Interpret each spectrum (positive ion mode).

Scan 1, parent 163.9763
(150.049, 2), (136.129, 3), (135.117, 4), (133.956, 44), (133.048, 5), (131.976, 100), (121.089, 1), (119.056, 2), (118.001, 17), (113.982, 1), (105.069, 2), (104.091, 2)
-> Reads as inorganic or metal-containing ion. A better scan would help confirm this. Elutes at 15.8 min.

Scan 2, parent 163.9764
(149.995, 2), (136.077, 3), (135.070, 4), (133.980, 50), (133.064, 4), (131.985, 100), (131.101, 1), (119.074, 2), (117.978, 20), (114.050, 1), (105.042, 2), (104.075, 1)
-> Likely nickel adduct ion: NiC7H6O+. A better scan would help confirm this. Elutes at 16.2 min.

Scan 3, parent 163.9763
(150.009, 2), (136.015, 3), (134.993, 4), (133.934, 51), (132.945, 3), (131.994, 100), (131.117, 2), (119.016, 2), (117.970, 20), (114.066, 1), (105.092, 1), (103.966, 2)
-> Reads as inorganic or metal-containing ion. A better scan would help confirm this. Elutes at 17.1 min.

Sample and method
Organism or sample type: Homo sapiens
Instrument: LTQ Orbitrap Velos (Thermo Scientific)
Study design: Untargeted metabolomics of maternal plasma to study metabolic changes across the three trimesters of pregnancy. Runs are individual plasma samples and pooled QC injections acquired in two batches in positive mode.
Material: maternal plasma
Data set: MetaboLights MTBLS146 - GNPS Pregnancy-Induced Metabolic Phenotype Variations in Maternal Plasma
Keywords: Homo sapiens
